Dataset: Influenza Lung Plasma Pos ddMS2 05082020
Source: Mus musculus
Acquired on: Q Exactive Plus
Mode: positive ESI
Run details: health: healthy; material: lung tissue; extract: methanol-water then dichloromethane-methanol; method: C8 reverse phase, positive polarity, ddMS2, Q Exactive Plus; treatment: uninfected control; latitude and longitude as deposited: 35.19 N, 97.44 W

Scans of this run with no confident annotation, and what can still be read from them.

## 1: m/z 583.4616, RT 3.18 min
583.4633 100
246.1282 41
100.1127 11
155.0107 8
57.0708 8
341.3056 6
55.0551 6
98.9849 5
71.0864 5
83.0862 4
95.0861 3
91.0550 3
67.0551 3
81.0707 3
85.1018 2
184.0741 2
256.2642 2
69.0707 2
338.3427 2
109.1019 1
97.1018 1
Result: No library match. Formula: undetermined. Small ions: 100.1127 C6H14N+, 95.0861 C7H11+, 91.0550 C7H7+, 85.1018 C6H13+, 83.0862 C6H11+, 81.0707 C6H9+, 71.0864 C5H11+, 67.0551 C5H7+, 57.0708 C4H9+, 55.0551 C4H7+.

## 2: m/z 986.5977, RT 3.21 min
133.1017 100 C10H13+
149.0966 24 C10H13O+
485.2913 23 C29H41O6+
91.0549 23 C7H7+ benzyl/tropylium
189.1126 18 C9H17O4+
171.1021 13 C9H15O3+
337.2013 12
85.0655 8 C5H9O+
111.0811 7 C7H11O+
153.0916 7 C9H13O2+
127.0757 6 C7H11O2+
81.0706 6 C6H9+
105.0706 5 C8H9+
79.0550 5 C6H7+
69.0707 4
69.0344 4
85.0292 3
109.0654 3
Result: [2M+NH4]+ of C29H40O6, probably CCCc1ccc(C2OC(C(O)CO)C3OC(c4ccc(CCC)cc4)OC(CCC)C3O2)cc1. Likely class: Benzene and substituted derivatives. This ion alone may not settle the call. (p = 0.75)

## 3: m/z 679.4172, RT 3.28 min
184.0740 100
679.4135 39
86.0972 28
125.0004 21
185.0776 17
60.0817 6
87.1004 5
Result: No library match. Formula: undetermined. Small ions: 86.0972 C5H12N+, 60.0817 C3H10N+.

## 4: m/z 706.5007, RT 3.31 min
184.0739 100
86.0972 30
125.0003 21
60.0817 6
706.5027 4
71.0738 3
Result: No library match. Ranked ion formulas (unconfirmed): C37H73NO9P+ (score 0.84, explains 96%). If right, neutral C37H72NO9P, [M+H]+. If C37H73NO9P+: assigned ions: 184.0739 C5H15NO4P+, 125.0003 C2H6O4P+, 86.0972 C5H12N+, 60.0817 C3H10N+.

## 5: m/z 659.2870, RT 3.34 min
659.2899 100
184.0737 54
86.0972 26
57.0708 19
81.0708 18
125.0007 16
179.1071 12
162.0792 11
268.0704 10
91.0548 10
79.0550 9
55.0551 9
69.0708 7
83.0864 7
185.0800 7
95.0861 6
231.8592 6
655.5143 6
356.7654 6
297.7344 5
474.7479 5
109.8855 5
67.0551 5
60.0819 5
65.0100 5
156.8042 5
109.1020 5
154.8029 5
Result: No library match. Formula: undetermined. Small ions: 109.1020 C8H13+, 95.0861 C7H11+, 91.0548 C7H7+, 86.0972 C5H12N+, 83.0864 C6H11+, 81.0708 C6H9+, 79.0550 C6H7+, 69.0708 C5H9+, 67.0551 C5H7+, 57.0708 C4H9+, 55.0551 C4H7+.

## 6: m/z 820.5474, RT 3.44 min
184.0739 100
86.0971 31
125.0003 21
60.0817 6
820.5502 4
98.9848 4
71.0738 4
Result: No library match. Formula: undetermined. Small ions: 86.0971 C5H12N+, 60.0817 C3H10N+.

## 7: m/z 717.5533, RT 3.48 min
184.0739 100 C5H15NO4P+
86.0971 28 C5H12N+
125.0003 19 C2H6O4P+
60.0816 5 C3H10N+
104.1076 3
Result: Tentative composition C39H78N2O7P+.

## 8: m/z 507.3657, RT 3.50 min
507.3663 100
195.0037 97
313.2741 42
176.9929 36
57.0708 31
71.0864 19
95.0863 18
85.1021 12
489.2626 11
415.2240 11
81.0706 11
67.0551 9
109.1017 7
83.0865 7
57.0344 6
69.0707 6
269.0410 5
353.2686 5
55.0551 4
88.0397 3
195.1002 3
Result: Tentative composition C28H52NaO6+. This ion alone may not settle the call.

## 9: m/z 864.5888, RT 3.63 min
184.0739 100 C5H15NO4P+
86.0972 42 C5H12N+
125.0003 24 C2H6O4P+
864.5905 9 precursor
60.0817 8 C3H10N+
71.0738 6
104.1077 5 C5H14NO+
98.9849 4 H4O4P+
Result: Tentative composition C52H83NO7P+. This ion alone may not settle the call. (p = 0.69)

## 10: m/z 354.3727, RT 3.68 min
354.3740 100 precursor
85.0292 22
284.2954 16 C18H38NO+ (loss of C5H10)
88.0764 5 C4H10NO+
69.0707 5 C5H9+
57.0707 5 C4H9+
86.0325 4
71.0864 4 C5H11+
95.0863 4 C7H11+
102.0920 4 C5H12NO+
81.0706 4 C6H9+
97.1018 3 C7H13+
67.0550 3 C5H7+
55.0550 3 C4H7+
74.0608 2 C3H8NO+
93.0705 2 C7H9+
109.1015 2 C8H13+
83.0862 2 C6H11+
308.2957 2
148.1213 2
107.0863 2 C8H11+
96.0900 2
116.1074 1 C6H14NO+
84.0815 1 C5H10N+
304.8703 1
121.1011 1 C9H13+
133.9035 1
265.2708 1
Result: Ion formula C23H48NO+; adduct and structure open. Likely class: Fatty Acyls. (p = 1.00)

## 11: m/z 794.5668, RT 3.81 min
184.0740 100 C5H15NO4P+
86.0972 29 C5H12N+
125.0004 21 C2H6O4P+
60.0817 6 C3H10N+
653.5464 4
71.0738 4
98.9847 3
Result: Tentative composition C45H81NO8P+. (p = 0.62)

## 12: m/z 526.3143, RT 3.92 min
341.3055 100 C21H41O3+ (loss of C3H8NO6P)
88.0402 41 C3H6NO2+
385.2756 38
70.0444 27
421.2721 22 C21H42O6P+ (loss of C3H7NO3)
57.0708 19 C4H9+
106.0505 19 C3H8NO3+
98.9849 19 H4O4P+
71.0865 18 C5H11+
155.0110 16 C3H8O5P+
67.0551 13 C5H7+
105.0706 9 C8H9+
81.0706 9 C6H9+
354.3011 8 C21H40NO3+ (loss of C3H9O6P)
95.0863 8 C7H11+
91.0549 8 C7H7+
394.1246 7
131.0865 7 C10H11+
60.0454 6 C2H6NO+
109.1026 6 C8H13+
352.7840 6
83.0866 6 C6H11+
85.1021 6 C6H13+
269.0019 6
134.0842 6
Result: Tentatively the lipid LPS 18:0 (C24H48NO9P, [M+H]+). (p = 0.55)

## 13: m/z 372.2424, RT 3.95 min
372.2445 100 precursor
356.2129 32 C24H26N3+ (loss of CH4)
184.0742 3
71.0863 2 C5H11+
96.0898 2
82.0739 2
97.1023 2 C7H13+
184.8435 2
95.0860 2 C7H11+
Result: Tentative composition C25H30N3+. (p = 0.66)

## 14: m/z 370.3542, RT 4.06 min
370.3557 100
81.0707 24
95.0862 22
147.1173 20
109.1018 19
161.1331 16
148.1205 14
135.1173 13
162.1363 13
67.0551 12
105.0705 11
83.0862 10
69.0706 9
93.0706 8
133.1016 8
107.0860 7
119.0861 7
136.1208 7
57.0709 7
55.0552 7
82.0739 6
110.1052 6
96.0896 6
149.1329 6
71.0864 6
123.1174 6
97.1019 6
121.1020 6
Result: Ion formula C27H45+; adduct and structure open. Likely class: Steroids and steroid derivatives. The selected precursor is its M+1 isotope peak. (p = 0.98)

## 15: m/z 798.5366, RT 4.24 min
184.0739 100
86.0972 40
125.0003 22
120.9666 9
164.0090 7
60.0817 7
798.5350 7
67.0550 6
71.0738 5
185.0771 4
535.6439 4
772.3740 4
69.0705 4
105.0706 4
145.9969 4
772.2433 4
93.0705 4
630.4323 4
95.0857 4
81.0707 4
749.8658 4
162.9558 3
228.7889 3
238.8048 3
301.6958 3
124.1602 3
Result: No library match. Formula: undetermined. Small ions: 86.0972 C5H12N+, 67.0550 C5H7+, 60.0817 C3H10N+.

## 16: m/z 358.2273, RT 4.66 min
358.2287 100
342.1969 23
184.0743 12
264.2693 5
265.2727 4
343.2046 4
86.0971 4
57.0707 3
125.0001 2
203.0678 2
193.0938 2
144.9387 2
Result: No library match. Formula: undetermined. Small ions: 86.0971 C5H12N+, 57.0707 C4H9+.

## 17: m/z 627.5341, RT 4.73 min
627.5352 100 precursor
341.3054 79
57.0708 64 C4H9+
91.0550 62 C7H7+
81.0707 56 C6H9+
95.0862 54 C7H11+
67.0551 48 C5H7+
71.0863 47 C5H11+
105.0707 33 C8H9+
79.0551 33 C6H7+
93.0705 28 C7H9+
119.0861 27 C9H11+
85.1019 24 C6H13+
69.0707 18 C5H9+
83.0863 17 C6H11+
55.0552 16 C4H7+
107.0861 15 C8H11+
133.1010 15 C10H13+
109.1015 12 C8H13+
203.1803 12 C15H23+
97.1020 10 C7H13+
129.0704 9 C10H9+
95.0499 9 C6H7O+
145.1009 8
263.2571 8
117.0703 8 C9H9+
131.0859 8 C10H11+
111.1176 7 C8H15+
Result: Tentative composition C41H71O4+. (p = 0.51)

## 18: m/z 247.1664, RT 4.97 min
124.0875 100 C6H10N3+ (loss of C6H9N3)
247.1672 10 precursor
148.0875 4
Result: Tentative composition C12H19N6+. (p = 0.74)

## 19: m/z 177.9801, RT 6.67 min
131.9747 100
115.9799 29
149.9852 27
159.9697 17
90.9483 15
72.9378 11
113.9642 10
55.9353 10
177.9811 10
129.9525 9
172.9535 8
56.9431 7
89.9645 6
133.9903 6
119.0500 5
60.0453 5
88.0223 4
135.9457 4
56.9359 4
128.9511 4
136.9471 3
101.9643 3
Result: Reads as inorganic or metal-containing ion. (p = 0.80)

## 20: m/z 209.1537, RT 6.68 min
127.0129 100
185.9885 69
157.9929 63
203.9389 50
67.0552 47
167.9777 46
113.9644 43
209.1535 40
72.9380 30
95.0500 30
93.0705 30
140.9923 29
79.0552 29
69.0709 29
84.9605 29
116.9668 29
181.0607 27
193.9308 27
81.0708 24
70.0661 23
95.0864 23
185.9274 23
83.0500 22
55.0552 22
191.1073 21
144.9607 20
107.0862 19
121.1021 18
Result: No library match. Formula: undetermined. Small ions: 121.1021 C9H13+, 107.0862 C8H11+, 95.0864 C7H11+, 95.0500 C6H7O+, 93.0705 C7H9+, 83.0500 C5H7O+, 81.0708 C6H9+, 79.0552 C6H7+, 69.0709 C5H9+, 67.0552 C5H7+, 55.0552 C4H7+.
